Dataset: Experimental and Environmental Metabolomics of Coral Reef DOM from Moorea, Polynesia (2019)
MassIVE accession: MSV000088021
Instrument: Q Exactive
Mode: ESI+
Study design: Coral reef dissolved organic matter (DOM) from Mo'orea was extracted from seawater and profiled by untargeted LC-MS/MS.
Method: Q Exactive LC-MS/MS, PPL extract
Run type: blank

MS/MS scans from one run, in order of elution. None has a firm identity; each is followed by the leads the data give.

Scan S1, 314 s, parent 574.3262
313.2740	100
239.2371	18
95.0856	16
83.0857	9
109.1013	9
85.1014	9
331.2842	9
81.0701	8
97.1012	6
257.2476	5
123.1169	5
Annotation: A weak lead: SQMG 16:0, C25H48O11S, [M+NH4]+. Estimated probability 0.59.
Assigned peaks: m/z 81.0701 C6H9+; m/z 83.0857 C6H11+; m/z 85.1014 C6H13+; m/z 95.0856 C7H11+; m/z 97.1012 C7H13+; m/z 109.1013 C8H13+; m/z 123.1169 C9H15+; m/z 239.2371 C16H31O+; m/z 257.2476 C16H33O2+; m/z 313.2740 C19H37O3+; m/z 331.2842 C19H39O4+

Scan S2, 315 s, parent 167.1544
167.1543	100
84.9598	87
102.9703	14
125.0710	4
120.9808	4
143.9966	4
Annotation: Best ion formula, uncertain: C10H19N2+. This spectrum alone may not be enough to confirm it. Much of the strong signal is not assigned to this ion.

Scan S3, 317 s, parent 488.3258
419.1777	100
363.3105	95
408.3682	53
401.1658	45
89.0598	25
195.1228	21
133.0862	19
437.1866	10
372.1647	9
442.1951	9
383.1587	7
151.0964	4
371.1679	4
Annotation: Ion formula C22H50NO8S+; adduct and structure open. This scan alone may not settle the call.

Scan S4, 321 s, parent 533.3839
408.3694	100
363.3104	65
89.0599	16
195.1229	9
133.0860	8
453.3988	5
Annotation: Low-mass fragments fit 133.0860 C6H13O3+, 89.0599 C4H9O2+. No confident formula. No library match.

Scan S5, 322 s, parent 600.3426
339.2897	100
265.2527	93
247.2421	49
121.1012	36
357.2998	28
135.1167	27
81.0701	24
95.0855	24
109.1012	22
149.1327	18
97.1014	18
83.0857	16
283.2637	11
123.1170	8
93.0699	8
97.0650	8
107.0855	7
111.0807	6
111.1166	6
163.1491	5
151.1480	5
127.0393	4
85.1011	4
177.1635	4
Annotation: A weak lead: SQMG 18:1, C27H50O11S, [M+NH4]+. Estimated probability 0.57.
Assigned peaks: m/z 81.0701 C6H9+; m/z 83.0857 C6H11+; m/z 85.1011 C6H13+; m/z 93.0699 C7H9+; m/z 95.0855 C7H11+; m/z 97.0650 C6H9O+; m/z 97.1014 C7H13+; m/z 107.0855 C8H11+; m/z 109.1012 C8H13+; m/z 111.0807 C7H11O+; m/z 111.1166 C8H15+; m/z 121.1012 C9H13+; m/z 123.1170 C9H15+; m/z 127.0393 C6H7O3+; m/z 135.1167 C10H15+; m/z 149.1327 C11H17+; m/z 151.1480 C11H19+; m/z 163.1491 C12H19+; m/z 177.1635 C13H21+; m/z 247.2421 C18H31+; m/z 265.2527 C18H33O+; m/z 283.2637 C18H35O2+; m/z 339.2897 C21H39O3+; m/z 357.2998 C21H41O4+

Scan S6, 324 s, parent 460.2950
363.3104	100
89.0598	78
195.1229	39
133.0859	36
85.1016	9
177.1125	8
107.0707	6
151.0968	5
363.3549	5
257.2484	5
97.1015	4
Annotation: [M+NH4]+ of C20H42O8S; probably CCCCCCCCCCCCOCCOCCOCCOCCOS(=O)(=O)O or a near isomer. Estimated probability 0.75.
Assigned peaks: m/z 85.1016 C6H13+; m/z 89.0598 C4H9O2+; m/z 97.1015 C7H13+; m/z 107.0707 C4H11O3+; m/z 133.0859 C6H13O3+; m/z 151.0968 C6H15O4+; m/z 177.1125 C8H17O4+; m/z 195.1229 C8H19O5+; m/z 257.2484 C16H33O2+; m/z 363.3104 C20H43O5+ (loss of H3NO3S)
Ranked candidates for C20H42O8S [M+NH4]+: CCCCCCCCCCCCOCCOCCOCCOCCOS(=O)(=O)O: 75%; none of these: 25%

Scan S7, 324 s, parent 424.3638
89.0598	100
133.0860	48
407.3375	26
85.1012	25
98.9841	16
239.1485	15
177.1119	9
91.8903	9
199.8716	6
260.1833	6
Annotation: [M+NH4]+ of C22H46O6; probably Laureth-5, CCCCCCCCCCCCOCCOCCOCCOCCOCCO or a near isomer. Estimated probability 0.80.
Assigned peaks: m/z 85.1012 C6H13+; m/z 239.1485 C10H23O6+ (loss of C12H27N); m/z 407.3375 C22H47O6+ (loss of NH3)
Ranked candidates for C22H46O6 [M+NH4]+: Laureth-5, CCCCCCCCCCCCOCCOCCOCCOCCOCCO: 80%; none of these: 20%

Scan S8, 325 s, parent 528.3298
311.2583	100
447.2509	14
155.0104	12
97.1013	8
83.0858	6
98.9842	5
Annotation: Formula candidates: C24H51NO9P+ (100% of fragment height); C29H47NNaO6+ (100% of fragment height). Top candidate: [M+H]+ of C24H50NO9P. Under C24H51NO9P+: assigned ions: 447.2509 C22H40O7P+, 311.2583 C19H35O3+, 155.0104 C3H8O5P+, 98.9842 H4O4P+, 97.1013 C7H13+, 83.0858 C6H11+. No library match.

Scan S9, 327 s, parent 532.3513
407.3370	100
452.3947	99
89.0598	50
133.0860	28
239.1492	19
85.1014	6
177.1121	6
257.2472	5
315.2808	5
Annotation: Likely formula C24H50O9S ([M+NH4]+, ion C24H54NO9S+). This scan alone may not settle the call. Estimated probability 0.85.
Assigned peaks: m/z 85.1014 C6H13+; m/z 89.0598 C4H9O2+; m/z 133.0860 C6H13O3+; m/z 177.1121 C8H17O4+; m/z 239.1492 C10H23O6+; m/z 257.2472 C16H33O2+; m/z 407.3370 C22H47O6+ (loss of C2H7NO3S)
Ranked candidates for C24H50O9S [M+NH4]+: CCCCCCCCCCCCCCOCCOCCOCCOCCOCCOS(=O)(=O)O: 46%; none of these: 54%

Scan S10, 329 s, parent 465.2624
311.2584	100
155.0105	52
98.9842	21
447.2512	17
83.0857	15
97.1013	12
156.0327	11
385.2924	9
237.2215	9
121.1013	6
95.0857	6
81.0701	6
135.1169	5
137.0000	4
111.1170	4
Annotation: A weak lead: LPG 16:1, C22H43O9P, [M+H-H2O]+. Estimated probability 0.59.
Assigned peaks: m/z 81.0701 C6H9+; m/z 83.0857 C6H11+; m/z 95.0857 C7H11+; m/z 97.1013 C7H13+; m/z 98.9842 H4O4P+; m/z 111.1170 C8H15+; m/z 121.1013 C9H13+; m/z 135.1169 C10H15+; m/z 137.0000 C3H6O4P+; m/z 155.0105 C3H8O5P+; m/z 237.2215 C16H29O+; m/z 311.2584 C19H35O3+ (loss of C3H7O5P); m/z 447.2512 C22H40O7P+ (loss of H2O)

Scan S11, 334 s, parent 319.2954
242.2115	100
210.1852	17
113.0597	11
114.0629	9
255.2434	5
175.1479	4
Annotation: Low-mass fragments fit 113.0597 C6H9O2+. Formula candidates: C17H39N2O3+ (67% of fragment height). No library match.

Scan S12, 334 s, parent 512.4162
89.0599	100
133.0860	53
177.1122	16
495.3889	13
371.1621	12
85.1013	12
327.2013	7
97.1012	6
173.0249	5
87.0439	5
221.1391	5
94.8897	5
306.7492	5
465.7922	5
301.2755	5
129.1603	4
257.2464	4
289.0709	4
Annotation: Tentatively Dodecylheptaglycol, CCCCCCCCCCCCOCCOCCOCCOCCOCCOCCOCCO or a related isomer (C26H54O8, [M+NH4]+). Estimated probability 0.69.
Assigned peaks: m/z 85.1013 C6H13+; m/z 87.0439 C4H7O2+; m/z 89.0599 C4H9O2+; m/z 97.1012 C7H13+; m/z 133.0860 C6H13O3+; m/z 177.1122 C8H17O4+; m/z 221.1391 C10H21O5+; m/z 327.2013 C14H31O8+ (loss of C12H27N); m/z 495.3889 C26H55O8+ (loss of NH3)
Ranked candidates for C26H54O8 [M+NH4]+: Dodecylheptaglycol, CCCCCCCCCCCCOCCOCCOCCOCCOCCOCCOCCO: 69%; none of these: 31%

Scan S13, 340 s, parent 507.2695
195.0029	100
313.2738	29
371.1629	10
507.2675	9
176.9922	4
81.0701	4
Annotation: Likely the lipid LPG 16:0 (C22H45O9P, [M+Na]+). Estimated probability 0.89.
Assigned peaks: m/z 81.0701 C6H9+; m/z 176.9922 C3H7NaO5P+; m/z 195.0029 C3H9NaO6P+; m/z 313.2738 C19H37O3+ (loss of C3H8NaO6P); m/z 507.2675 precursor

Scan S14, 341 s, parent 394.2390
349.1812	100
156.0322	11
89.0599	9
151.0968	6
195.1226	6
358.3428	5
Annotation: Mass differences fit C2H7N to 349.1812. Low-mass fragments fit 151.0968 C6H15O4+, 89.0599 C4H9O2+. No confident formula. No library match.

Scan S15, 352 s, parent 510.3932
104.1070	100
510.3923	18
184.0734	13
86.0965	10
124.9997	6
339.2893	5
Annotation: Likely the lipid LPC O-18:0 (C26H56NO6P, [M+H]+). Estimated probability 0.75.
Assigned peaks: m/z 86.0965 C5H12N+; m/z 104.1070 C5H14NO+; m/z 124.9997 C2H6O4P+; m/z 184.0734 C5H15NO4P+; m/z 510.3923 precursor

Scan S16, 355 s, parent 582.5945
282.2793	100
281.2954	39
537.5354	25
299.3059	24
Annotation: Tentatively N-[2-(hexadecanoylamino)ethyl]octadecanamide, CCCCCCCCCCCCCCCCCC(=O)NCCNC(=O)CCCCCCCCCCCCCCC or a related isomer (C36H72N2O2, [M+NH4]+). Estimated probability 0.65.
Assigned peaks: m/z 281.2954 C18H37N2+; m/z 282.2793 C18H36NO+; m/z 299.3059 C18H39N2O+; m/z 537.5354 C34H69N2O2+ (loss of C2H7N)
Ranked candidates for C36H72N2O2 [M+NH4]+: N-[2-(hexadecanoylamino)ethyl]octadecanamide, CCCCCCCCCCCCCCCCCC(=O)NCCNC(=O)CCCCCCCCCCCCCCC: 65%; none of these: 35%
